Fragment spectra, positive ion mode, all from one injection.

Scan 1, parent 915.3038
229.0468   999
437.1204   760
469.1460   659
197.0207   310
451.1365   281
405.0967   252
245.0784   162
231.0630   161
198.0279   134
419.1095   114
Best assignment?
Best ion formula, uncertain: C46H52NaO18+. It comes off at 5.0 min.
Annotated peaks: 469.1460: C23H26NaO9+; 451.1365: C23H24NaO8+; 437.1204: C22H22NaO8+; 419.1095: C22H20NaO7+; 405.0967: C23H17O7+; 245.0784: C12H14NaO4+; 231.0630: C11H12NaO4+; 229.0468: C11H10NaO4+; 197.0207: C10H6NaO3+

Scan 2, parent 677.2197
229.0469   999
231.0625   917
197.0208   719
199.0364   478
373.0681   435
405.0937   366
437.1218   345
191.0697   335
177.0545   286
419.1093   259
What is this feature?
Ion C34H38NaO13+, likely [M+Na]+ of C34H38O13; structure open. This scan alone may not settle the call. It comes off at 5.0 min.
Annotated peaks: 437.1218: C22H22NaO8+; 419.1093: C22H20NaO7+; 405.0937: C21H18NaO7+; 373.0681: C20H14NaO6+; 231.0625: C11H12NaO4+; 229.0469: C11H10NaO4+; 199.0364: C10H8NaO3+; 197.0208: C10H6NaO3+; 191.0697: C11H11O3+; 177.0545: C10H9O3+

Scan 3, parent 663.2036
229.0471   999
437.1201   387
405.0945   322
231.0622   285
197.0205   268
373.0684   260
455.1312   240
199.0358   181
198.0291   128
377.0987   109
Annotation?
Ion C33H36NaO13+, likely [M+Na]+ of C33H36O13; structure open. It comes off at 5.0 min.
Annotated peaks: 455.1312: C22H24NaO9+; 437.1201: C22H22NaO8+; 405.0945: C21H18NaO7+; 373.0684: C20H14NaO6+; 231.0622: C11H12NaO4+; 229.0471: C11H10NaO4+; 199.0358: C10H8NaO3+; 198.0291: C10H7NaO3+•; 197.0205: C10H6NaO3+

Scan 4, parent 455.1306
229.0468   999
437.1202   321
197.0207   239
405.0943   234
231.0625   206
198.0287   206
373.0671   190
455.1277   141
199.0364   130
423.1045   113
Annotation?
Best ion formula, uncertain: C22H24NaO9+. It comes off at 5.1 min.
Annotated peaks: 455.1277: precursor; 437.1202: C22H22NaO8+ loss of H2O; 423.1045: C21H20NaO8+ loss of CH4O; 231.0625: C11H12NaO4+; 229.0468: C11H10NaO4+; 199.0364: C10H8NaO3+; 198.0287: C10H7NaO3+•; 197.0207: C10H6NaO3+

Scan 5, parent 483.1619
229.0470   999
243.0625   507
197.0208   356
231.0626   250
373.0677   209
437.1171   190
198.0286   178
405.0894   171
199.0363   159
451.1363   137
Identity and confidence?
Ion C24H28NaO9+, likely [M+Na]+ of C24H28O9; structure open. This scan alone may not settle the call. It comes off at 5.1 min.
Annotated peaks: 451.1363: C23H24NaO8+ loss of CH4O; 243.0625: C12H12NaO4+; 231.0626: C11H12NaO4+; 229.0470: C11H10NaO4+; 199.0363: C10H8NaO3+; 198.0286: C10H7NaO3+•; 197.0208: C10H6NaO3+

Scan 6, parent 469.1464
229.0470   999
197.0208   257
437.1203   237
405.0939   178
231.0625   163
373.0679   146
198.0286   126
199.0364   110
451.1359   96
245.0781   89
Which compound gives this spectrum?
Best ion formula, uncertain: C23H26NaO9+. May be an in-source fragment. It comes off at 5.1 min.
Annotated peaks: 451.1359: C23H24NaO8+ loss of H2O; 437.1203: C22H22NaO8+ loss of CH4O; 245.0781: C12H14NaO4+; 231.0625: C11H12NaO4+; 229.0470: C11H10NaO4+; 199.0364: C10H8NaO3+; 198.0286: C10H7NaO3+•; 197.0208: C10H6NaO3+

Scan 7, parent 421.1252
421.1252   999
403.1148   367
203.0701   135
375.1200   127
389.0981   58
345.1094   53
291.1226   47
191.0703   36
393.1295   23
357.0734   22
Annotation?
Ion C22H22NaO7+, likely [M+Na]+ of C22H22O7; structure open. It comes off at 5.1 min.
Annotated peaks: 421.1252: precursor; 403.1148: C22H20NaO6+ loss of H2O; 375.1200: C21H20NaO5+ loss of CH2O2; 345.1094: C20H18NaO4+ loss of C2H4O3; 291.1226: C16H19O5+; 203.0701: C12H11O3+; 191.0703: C11H11O3+

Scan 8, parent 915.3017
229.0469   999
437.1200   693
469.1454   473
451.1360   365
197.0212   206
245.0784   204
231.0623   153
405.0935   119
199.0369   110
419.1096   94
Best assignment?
Best ion formula, uncertain: C46H52NaO18+. It comes off at 5.1 min.
Annotated peaks: 469.1454: C32H21O4+; 451.1360: C23H24NaO8+; 437.1200: C22H22NaO8+; 419.1096: C22H20NaO7+; 245.0784: C12H14NaO4+; 231.0623: C11H12NaO4+; 229.0469: C11H10NaO4+; 199.0369: C10H8NaO3+; 197.0212: C10H6NaO3+

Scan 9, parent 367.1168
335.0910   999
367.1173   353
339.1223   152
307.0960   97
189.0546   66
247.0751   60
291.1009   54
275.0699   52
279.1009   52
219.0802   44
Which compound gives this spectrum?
Best ion formula, uncertain: C21H19O6+. It comes off at 5.1 min.
Annotated peaks: 367.1173: precursor; 339.1223: C20H19O5+ loss of CO; 335.0910: C20H15O5+ loss of CH4O; 307.0960: C19H15O4+ loss of C2H4O2; 291.1009: C19H15O3+ loss of C2H4O3; 275.0699: C18H11O3+ loss of C3H8O3; 247.0751: C17H11O2+; 219.0802: C16H11O+; 189.0546: C11H9O3+

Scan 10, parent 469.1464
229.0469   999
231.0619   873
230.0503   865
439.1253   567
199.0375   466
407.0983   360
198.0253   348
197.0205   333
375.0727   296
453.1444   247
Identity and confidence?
Best ion formula, uncertain: C23H26NaO9+. May be an in-source fragment. It comes off at 5.1 min.

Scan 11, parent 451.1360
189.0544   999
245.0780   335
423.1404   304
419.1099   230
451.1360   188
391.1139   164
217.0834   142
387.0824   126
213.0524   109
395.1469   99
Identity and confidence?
Best ion formula, uncertain: C23H24NaO8+. It comes off at 5.1 min.
Annotated peaks: 451.1360: precursor; 419.1099: C22H20NaO7+ loss of CH4O; 395.1469: C21H24NaO6+ loss of C2O2; 245.0780: C12H14NaO4+; 217.0834: C11H14NaO3+; 213.0524: C11H10NaO3+; 189.0544: C11H9O3+

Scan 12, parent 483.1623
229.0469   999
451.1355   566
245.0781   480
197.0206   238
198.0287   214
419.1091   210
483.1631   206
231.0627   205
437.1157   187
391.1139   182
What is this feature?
Ion C24H28NaO9+, likely [M+Na]+ of C24H28O9; structure open. It comes off at 5.2 min.
Annotated peaks: 483.1631: precursor; 451.1355: C23H24NaO8+ loss of CH4O; 245.0781: C12H14NaO4+; 231.0627: C11H12NaO4+; 229.0469: C11H10NaO4+; 198.0287: C10H7NaO3+•; 197.0206: C10H6NaO3+

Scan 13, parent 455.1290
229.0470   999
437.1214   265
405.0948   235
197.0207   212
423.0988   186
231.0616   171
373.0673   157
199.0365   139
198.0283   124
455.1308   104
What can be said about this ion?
Best ion formula, uncertain: C22H24NaO9+. It comes off at 5.2 min.
Annotated peaks: 455.1308: precursor; 437.1214: C22H22NaO8+ loss of H2O; 229.0470: C11H10NaO4+; 199.0365: C10H8NaO3+; 198.0283: C10H7NaO3+•; 197.0207: C10H6NaO3+

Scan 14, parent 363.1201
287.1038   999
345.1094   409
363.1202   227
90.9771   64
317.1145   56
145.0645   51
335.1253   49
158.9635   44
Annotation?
Ion C20H20NaO5+, likely [M+Na]+ of C20H20O5; structure open. It comes off at 5.2 min.
Annotated peaks: 363.1202: precursor; 345.1094: C20H18NaO4+ loss of H2O; 335.1253: C19H20NaO4+ loss of CO; 317.1145: C19H18NaO3+ loss of CH2O2; 287.1038: C18H16NaO2+ loss of C2H4O3; 145.0645: C10H9O+

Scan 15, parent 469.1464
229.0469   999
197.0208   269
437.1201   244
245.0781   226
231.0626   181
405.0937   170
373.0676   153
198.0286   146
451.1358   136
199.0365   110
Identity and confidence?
Best ion formula, uncertain: C23H26NaO9+. May be an in-source fragment. It comes off at 5.2 min.
Annotated peaks: 451.1358: C23H24NaO8+ loss of H2O; 437.1201: C22H22NaO8+ loss of CH4O; 245.0781: C12H14NaO4+; 231.0626: C11H12NaO4+; 229.0469: C11H10NaO4+; 199.0365: C10H8NaO3+; 198.0286: C10H7NaO3+•; 197.0208: C10H6NaO3+

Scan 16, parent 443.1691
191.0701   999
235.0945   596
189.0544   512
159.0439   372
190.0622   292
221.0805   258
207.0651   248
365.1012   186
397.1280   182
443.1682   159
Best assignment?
Ion C24H27O8+, likely [M+H]+ of C24H26O8; structure open. It comes off at 5.2 min.
Annotated peaks: 443.1682: precursor; 397.1280: C22H21O7+ loss of C2H6O; 221.0805: C12H13O4+; 207.0651: C11H11O4+; 191.0701: C11H11O3+; 190.0622: C11H10O3+•; 189.0544: C11H9O3+; 159.0439: C10H7O2+

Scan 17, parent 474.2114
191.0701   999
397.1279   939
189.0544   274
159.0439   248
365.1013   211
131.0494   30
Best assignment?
Tentatively CCOC(=O)C=Cc1ccc(OCOc2ccc(C=CC(=O)OCC)cc2OC)c(OC)c1 or a related isomer (C25H28O8, [M+NH4]+). It comes off at 5.2 min.
Annotated peaks: 397.1279: C22H21O7+ loss of C3H11NO; 191.0701: C11H11O3+; 189.0544: C11H9O3+; 159.0439: C10H7O2+

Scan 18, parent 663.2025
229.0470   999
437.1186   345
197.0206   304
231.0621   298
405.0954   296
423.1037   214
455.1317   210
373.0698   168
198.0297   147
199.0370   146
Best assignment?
Ion C33H36NaO13+, likely [M+Na]+ of C33H36O13; structure open. It comes off at 5.2 min.
Annotated peaks: 455.1317: C22H24NaO9+; 405.0954: C21H18NaO7+; 373.0698: C20H14NaO6+; 231.0621: C11H12NaO4+; 229.0470: C11H10NaO4+; 199.0370: C10H8NaO3+; 198.0297: C10H7NaO3+•; 197.0206: C10H6NaO3+

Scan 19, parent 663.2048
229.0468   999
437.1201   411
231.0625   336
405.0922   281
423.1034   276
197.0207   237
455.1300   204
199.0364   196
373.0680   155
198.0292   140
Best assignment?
Ion C33H36NaO13+, likely [M+Na]+ of C33H36O13; structure open. It comes off at 5.2 min.
Annotated peaks: 437.1201: C22H22NaO8+; 373.0680: C20H14NaO6+; 231.0625: C11H12NaO4+; 229.0468: C11H10NaO4+; 199.0364: C10H8NaO3+; 198.0292: C10H7NaO3+•; 197.0207: C10H6NaO3+

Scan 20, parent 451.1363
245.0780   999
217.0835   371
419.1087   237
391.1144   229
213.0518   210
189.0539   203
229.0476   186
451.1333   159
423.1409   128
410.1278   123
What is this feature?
Ion C23H24NaO8+, likely [M+Na]+ of C23H24O8; structure open. It comes off at 5.2 min.
Annotated peaks: 451.1333: precursor; 423.1409: C22H24NaO7+ loss of CO; 391.1144: C21H20NaO6+ loss of C2H4O2; 245.0780: C12H14NaO4+; 229.0476: C11H10NaO4+; 217.0835: C11H14NaO3+; 213.0518: C11H10NaO3+; 189.0539: C11H9O3+

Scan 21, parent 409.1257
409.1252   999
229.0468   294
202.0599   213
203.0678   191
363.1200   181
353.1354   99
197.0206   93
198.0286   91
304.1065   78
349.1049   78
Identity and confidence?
Ion C21H22NaO7+, likely [M+Na]+ of C21H22O7; structure open. It comes off at 5.2 min.
Annotated peaks: 409.1252: precursor; 363.1200: C20H20NaO5+ loss of CH2O2; 353.1354: C19H22NaO5+ loss of C2O2; 349.1049: C19H18NaO5+ loss of C2H4O2; 304.1065: C18H17NaO3+•; 229.0468: C11H10NaO4+; 203.0678: C10H12NaO3+; 202.0599: C10H11NaO3+•; 198.0286: C10H7NaO3+•; 197.0206: C10H6NaO3+

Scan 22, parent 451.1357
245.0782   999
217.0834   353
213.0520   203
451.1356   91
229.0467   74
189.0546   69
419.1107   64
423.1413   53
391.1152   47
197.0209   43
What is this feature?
Ion C23H24NaO8+, likely [M+Na]+ of C23H24O8; structure open. It comes off at 5.3 min.
Annotated peaks: 451.1356: precursor; 423.1413: C22H24NaO7+ loss of CO; 419.1107: C22H20NaO7+ loss of CH4O; 391.1152: C21H20NaO6+ loss of C2H4O2; 245.0782: C12H14NaO4+; 229.0467: C11H10NaO4+; 217.0834: C11H14NaO3+; 213.0520: C11H10NaO3+; 197.0209: C10H6NaO3+; 189.0546: C11H9O3+

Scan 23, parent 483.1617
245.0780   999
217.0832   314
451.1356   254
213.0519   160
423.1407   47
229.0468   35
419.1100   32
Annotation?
Best ion formula, uncertain: C24H28NaO9+. It comes off at 5.3 min.
Chance of each structure for C24H28O9 [M+Na]+: 0.36 COC(=O)C=CC1=CC2C(=O)C(OC)(OC)C1C(C(=O)OC)C2c1ccc(OC)c(OC)c1; 0.64 something else
Annotated peaks: 451.1356: C23H24NaO8+ loss of CH4O; 423.1407: C22H24NaO7+ loss of C2H4O2; 245.0780: C12H14NaO4+; 217.0832: C11H14NaO3+; 213.0519: C11H10NaO3+

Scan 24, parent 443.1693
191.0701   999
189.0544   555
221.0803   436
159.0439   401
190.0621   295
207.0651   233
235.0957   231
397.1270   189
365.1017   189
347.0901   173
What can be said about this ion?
Ion C24H27O8+, likely [M+H]+ of C24H26O8; structure open. It comes off at 5.4 min.
Annotated peaks: 365.1017: C21H17O6+ loss of C3H10O2; 221.0803: C12H13O4+; 207.0651: C11H11O4+; 191.0701: C11H11O3+; 190.0621: C11H10O3+•; 189.0544: C11H9O3+; 159.0439: C10H7O2+

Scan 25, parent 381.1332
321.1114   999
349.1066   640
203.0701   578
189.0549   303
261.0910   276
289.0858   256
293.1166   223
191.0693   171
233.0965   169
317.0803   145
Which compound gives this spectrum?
The ion is C22H21O6+. It comes off at 5.4 min.
Annotated peaks: 349.1066: C21H17O5+ loss of CH4O; 317.0803: C20H13O4+ loss of C2H8O2; 293.1166: C19H17O3+ loss of C3H4O3; 289.0858: C19H13O3+ loss of C3H8O3; 261.0910: C18H13O2+; 233.0965: C17H13O+; 203.0701: C12H11O3+; 189.0549: C11H9O3+

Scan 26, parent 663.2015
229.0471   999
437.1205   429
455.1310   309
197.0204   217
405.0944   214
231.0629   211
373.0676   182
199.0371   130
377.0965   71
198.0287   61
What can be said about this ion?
Ion C33H36NaO13+, likely [M+Na]+ of C33H36O13; structure open. It comes off at 5.4 min.
Annotated peaks: 455.1310: C22H24NaO9+; 437.1205: C22H22NaO8+; 405.0944: C21H18NaO7+; 373.0676: C20H14NaO6+; 231.0629: C11H12NaO4+; 229.0471: C11H10NaO4+; 199.0371: C10H8NaO3+; 197.0204: C10H6NaO3+

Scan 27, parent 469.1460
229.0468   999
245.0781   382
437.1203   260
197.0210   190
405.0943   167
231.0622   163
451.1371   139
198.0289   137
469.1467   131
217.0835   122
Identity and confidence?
Best ion formula, uncertain: C23H26NaO9+. This ion alone may not settle the call. It comes off at 5.4 min.
Annotated peaks: 469.1467: precursor; 451.1371: C23H24NaO8+ loss of H2O; 437.1203: C22H22NaO8+ loss of CH4O; 245.0781: C12H14NaO4+; 231.0622: C11H12NaO4+; 229.0468: C11H10NaO4+; 217.0835: C11H14NaO3+; 198.0289: C10H7NaO3+•; 197.0210: C10H6NaO3+

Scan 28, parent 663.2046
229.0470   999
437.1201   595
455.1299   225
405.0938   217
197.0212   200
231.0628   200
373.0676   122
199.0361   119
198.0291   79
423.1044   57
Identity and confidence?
Ion C33H36NaO13+, likely [M+Na]+ of C33H36O13; structure open. It comes off at 5.4 min.
Annotated peaks: 437.1201: C22H22NaO8+; 423.1044: C21H20NaO8+; 405.0938: C21H18NaO7+; 373.0676: C20H14NaO6+; 231.0628: C11H12NaO4+; 229.0470: C11H10NaO4+; 199.0361: C10H8NaO3+; 197.0212: C10H6NaO3+

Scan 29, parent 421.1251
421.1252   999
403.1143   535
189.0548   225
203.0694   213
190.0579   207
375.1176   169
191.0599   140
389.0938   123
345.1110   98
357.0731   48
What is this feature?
Best ion formula, uncertain: C22H22NaO7+. This scan alone may not settle the call. It comes off at 5.4 min.

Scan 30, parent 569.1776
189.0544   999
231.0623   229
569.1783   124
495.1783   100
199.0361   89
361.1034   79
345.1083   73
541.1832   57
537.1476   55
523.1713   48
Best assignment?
Mass differences fit C2H2O3 to 495.1783. It comes off at 5.4 min.

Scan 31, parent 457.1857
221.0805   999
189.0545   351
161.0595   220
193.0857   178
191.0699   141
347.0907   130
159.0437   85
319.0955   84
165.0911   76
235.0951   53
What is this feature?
Best ion formula, uncertain: C25H29O8+. It comes off at 5.4 min.
Annotated peaks: 221.0805: C12H13O4+; 193.0857: C11H13O3+; 191.0699: C11H11O3+; 189.0545: C11H9O3+; 165.0911: C10H13O2+; 161.0595: C10H9O2+; 159.0437: C10H7O2+

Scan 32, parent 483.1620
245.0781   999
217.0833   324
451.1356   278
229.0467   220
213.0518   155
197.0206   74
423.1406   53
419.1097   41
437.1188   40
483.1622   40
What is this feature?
Best ion formula, uncertain: C24H28NaO9+. It comes off at 5.5 min.
Chance of each structure for C24H28O9 [M+Na]+: 0.36 COC(=O)C=CC1=CC2C(=O)C(OC)(OC)C1C(C(=O)OC)C2c1ccc(OC)c(OC)c1; 0.64 something else
Annotated peaks: 483.1622: precursor; 451.1356: C23H24NaO8+ loss of CH4O; 423.1406: C22H24NaO7+ loss of C2H4O2; 245.0781: C12H14NaO4+; 229.0467: C11H10NaO4+; 217.0833: C11H14NaO3+; 213.0518: C11H10NaO3+; 197.0206: C10H6NaO3+

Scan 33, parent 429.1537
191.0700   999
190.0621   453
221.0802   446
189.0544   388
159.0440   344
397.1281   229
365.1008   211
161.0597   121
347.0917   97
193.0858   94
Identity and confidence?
Ion C23H25O8+, likely [M+H]+ of C23H24O8; structure open. It comes off at 5.5 min.
Chance of each structure for C23H24O8 [M+H]+: 0.18 COC(=O)C=Cc1ccc(OCOc2ccc(C=CC(=O)OC)cc2OC)c(OC)c1; 0.07 COC(=O)C=Cc1cc(OC)c2c(c1)C(C(=O)OC)C(c1ccc(OC)c(OC)c1)O2; 0.75 something else
Annotated peaks: 397.1281: C22H21O7+ loss of CH4O; 347.0917: C21H15O5+ loss of C2H10O3; 221.0802: C12H13O4+; 193.0858: C11H13O3+; 191.0700: C11H11O3+; 190.0621: C11H10O3+•; 189.0544: C11H9O3+; 161.0597: C10H9O2+; 159.0440: C10H7O2+

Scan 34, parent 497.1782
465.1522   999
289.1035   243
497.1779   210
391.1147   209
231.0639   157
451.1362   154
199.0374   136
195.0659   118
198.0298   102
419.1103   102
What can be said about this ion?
Mass differences fit CH4O to 465.1522, C2H6O to 451.1362. It comes off at 5.5 min.

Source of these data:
Species: Stachytarpheta cayennensis
Acquired on: Q Exactive
Preparation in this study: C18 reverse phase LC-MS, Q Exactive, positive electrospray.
Sample metadata: latitude and longitude as deposited: 21.59 N, 157.96 W; extract: methanol-water (4:1); material: plant; method: C18 reverse phase, positive mode, Q Exactive
Study: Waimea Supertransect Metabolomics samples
